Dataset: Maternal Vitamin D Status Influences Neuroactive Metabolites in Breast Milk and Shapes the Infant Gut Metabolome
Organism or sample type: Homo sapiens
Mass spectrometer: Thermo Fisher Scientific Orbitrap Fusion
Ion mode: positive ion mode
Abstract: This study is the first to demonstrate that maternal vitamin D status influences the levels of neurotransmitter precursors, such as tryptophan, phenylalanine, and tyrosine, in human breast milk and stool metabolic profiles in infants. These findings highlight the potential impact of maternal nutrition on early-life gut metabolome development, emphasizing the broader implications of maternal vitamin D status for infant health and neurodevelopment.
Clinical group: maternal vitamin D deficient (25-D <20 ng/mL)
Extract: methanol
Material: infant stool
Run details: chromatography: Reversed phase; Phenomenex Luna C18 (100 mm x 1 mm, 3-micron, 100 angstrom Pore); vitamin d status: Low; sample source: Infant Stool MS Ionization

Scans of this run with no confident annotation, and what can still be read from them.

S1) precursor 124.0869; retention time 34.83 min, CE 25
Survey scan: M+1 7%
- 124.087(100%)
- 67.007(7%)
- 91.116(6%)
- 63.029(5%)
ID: Best ion formula, uncertain: C6H10N3+.

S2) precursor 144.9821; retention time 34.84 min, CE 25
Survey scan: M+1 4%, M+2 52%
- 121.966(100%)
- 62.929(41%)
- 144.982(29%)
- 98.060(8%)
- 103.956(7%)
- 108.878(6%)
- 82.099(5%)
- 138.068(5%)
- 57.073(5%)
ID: Likely inorganic or metal-containing ion. This scan alone may not settle the call.

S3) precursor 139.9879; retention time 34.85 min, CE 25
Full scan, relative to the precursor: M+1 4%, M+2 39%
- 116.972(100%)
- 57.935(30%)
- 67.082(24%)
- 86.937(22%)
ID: Likely inorganic or metal-containing ion.

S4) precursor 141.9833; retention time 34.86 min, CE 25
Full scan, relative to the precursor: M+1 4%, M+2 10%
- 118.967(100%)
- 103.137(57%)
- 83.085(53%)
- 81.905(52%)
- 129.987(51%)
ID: Likely inorganic or metal-containing ion.

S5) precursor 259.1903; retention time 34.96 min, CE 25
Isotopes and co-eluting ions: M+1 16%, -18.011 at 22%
- 202.078(100%)
- 129.054(77%) C6H9O3+
- 101.060(69%) C5H9O2+
- 147.065(64%) C6H11O4+
- 111.044(50%) C6H7O2+
- 84.092(35%)
- 158.951(35%)
- 62.051(32%)
ID: C14H27O4+; most likely C14H26O4 as [M+H]+. No structure assigned. Likely class: Fatty Acyls. This scan alone may not settle the call.

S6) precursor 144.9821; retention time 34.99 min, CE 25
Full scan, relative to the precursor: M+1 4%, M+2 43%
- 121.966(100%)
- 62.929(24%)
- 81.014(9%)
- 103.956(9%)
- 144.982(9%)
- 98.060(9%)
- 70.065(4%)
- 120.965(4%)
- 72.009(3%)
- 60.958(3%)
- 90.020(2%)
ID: Likely inorganic or metal-containing ion.

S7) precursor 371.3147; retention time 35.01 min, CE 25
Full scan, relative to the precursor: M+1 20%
- 129.055(100%) C6H9O3+
- 147.065(88%) C6H11O4+
- 111.044(58%) C6H7O2+
- 130.058(46%)
- 101.060(36%) C5H9O2+
- 148.068(31%)
- 112.047(23%)
- 102.063(13%)
- 71.086(13%) C5H11+
- 149.070(8%)
- 260.194(6%)
- 72.089(5%)
- 202.078(4%)
- 242.184(4%)
- 83.049(4%)
- 131.059(3%)
- 150.934(2%)
ID: Likely Di(2-ethylhexyl) adipate, CCCCC(CC)COC(=O)CCCCC(=O)OCC(CC)CCCC or a close isomer (C22H42O4, [M+H]+). Likely class: Fatty Acyls.
Possible structures for C22H42O4 [M+H]+ (probability): 0.44 Di(2-ethylhexyl) adipate, CCCCC(CC)COC(=O)CCCCC(=O)OCC(CC)CCCC; 0.56 none of these

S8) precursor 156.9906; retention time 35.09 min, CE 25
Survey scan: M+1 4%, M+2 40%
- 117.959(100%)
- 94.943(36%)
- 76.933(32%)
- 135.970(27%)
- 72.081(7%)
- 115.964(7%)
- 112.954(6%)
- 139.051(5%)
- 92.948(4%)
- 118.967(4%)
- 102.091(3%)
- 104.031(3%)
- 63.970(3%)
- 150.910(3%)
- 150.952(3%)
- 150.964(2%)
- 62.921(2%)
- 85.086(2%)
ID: Likely inorganic or metal-containing ion.

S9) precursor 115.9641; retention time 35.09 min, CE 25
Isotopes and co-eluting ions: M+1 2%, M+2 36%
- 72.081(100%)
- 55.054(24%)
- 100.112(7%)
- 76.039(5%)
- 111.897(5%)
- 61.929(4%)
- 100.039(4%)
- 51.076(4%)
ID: No formula scored well. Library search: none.

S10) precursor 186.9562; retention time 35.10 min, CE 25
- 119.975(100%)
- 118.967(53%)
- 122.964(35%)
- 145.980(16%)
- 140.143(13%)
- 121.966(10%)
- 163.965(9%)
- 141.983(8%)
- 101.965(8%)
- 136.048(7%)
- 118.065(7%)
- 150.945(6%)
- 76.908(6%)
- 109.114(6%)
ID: Likely inorganic or metal-containing ion. The spectrum may be mixed.

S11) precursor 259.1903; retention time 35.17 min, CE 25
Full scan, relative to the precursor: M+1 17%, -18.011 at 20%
- 129.055(100%) C6H9O3+
- 147.065(65%) C6H11O4+
- 101.060(63%) C5H9O2+
- 111.044(62%) C6H7O2+
- 202.078(21%)
- 71.086(15%) C5H11+
- 57.070(15%) C4H9+
- 149.081(8%) C6H13O4+
- 68.031(8%)
- 249.907(8%)
ID: Likely Mono(2-ethylhexyl) adipate, CCCCC(CC)COC(=O)CCCCC(=O)O or a close isomer (C14H26O4, [M+H]+). Likely class: Fatty Acyls.
Possible structures for C14H26O4 [M+H]+ (probability): 0.20 Mono(2-ethylhexyl) adipate, CCCCC(CC)COC(=O)CCCCC(=O)O; 0.04 Diisobutyl adipate, CC(C)COC(=O)CCCCC(=O)OCC(C)C; 0.76 none of these

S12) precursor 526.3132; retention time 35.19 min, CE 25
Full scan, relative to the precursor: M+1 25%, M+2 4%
- 341.305(100%) C21H41O3+
- 342.308(35%)
- 106.050(23%) C3H8NO3+
- 88.039(22%) C3H6NO2+
- 421.271(21%) C21H42O6P+
- 155.010(19%) C3H8O5P+
- 508.303(10%) C24H47NO8P+
- 354.300(8%) C21H40NO3+
- 526.313(8%) precursor
- 422.275(7%)
- 509.307(5%)
- 173.021(4%) C3H10O6P+
- 267.268(4%)
- 343.311(4%)
- 355.304(3%)
- 95.086(3%)
- 98.984(3%)
- 260.052(2%)
ID: Probably LPS 18:0, C24H48NO9P, as [M+H]+.

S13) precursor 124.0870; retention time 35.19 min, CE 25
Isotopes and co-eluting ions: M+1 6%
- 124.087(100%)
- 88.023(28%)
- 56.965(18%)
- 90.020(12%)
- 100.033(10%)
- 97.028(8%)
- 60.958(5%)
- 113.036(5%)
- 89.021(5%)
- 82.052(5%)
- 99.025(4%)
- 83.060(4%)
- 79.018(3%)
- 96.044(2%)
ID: Best ion formula, uncertain: C6H10N3+. This spectrum alone may not be enough to confirm it.

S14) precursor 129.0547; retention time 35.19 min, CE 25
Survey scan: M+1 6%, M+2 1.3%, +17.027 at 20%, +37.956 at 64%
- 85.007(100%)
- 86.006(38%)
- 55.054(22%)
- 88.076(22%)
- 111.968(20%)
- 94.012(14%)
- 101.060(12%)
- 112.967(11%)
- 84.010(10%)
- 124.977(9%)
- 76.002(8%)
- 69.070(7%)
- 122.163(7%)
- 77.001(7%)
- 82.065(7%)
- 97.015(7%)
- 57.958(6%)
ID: Best ion formula, uncertain: C6H9O3+. May be an in-source fragment. Some main peaks are unassigned, so the spectrum may be mixed.

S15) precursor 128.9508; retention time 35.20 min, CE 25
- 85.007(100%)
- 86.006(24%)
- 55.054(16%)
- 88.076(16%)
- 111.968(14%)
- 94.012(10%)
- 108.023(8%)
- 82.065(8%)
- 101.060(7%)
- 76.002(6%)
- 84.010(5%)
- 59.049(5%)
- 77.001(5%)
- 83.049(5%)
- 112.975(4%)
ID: No formula scored well. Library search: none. The spectrum may be mixed.
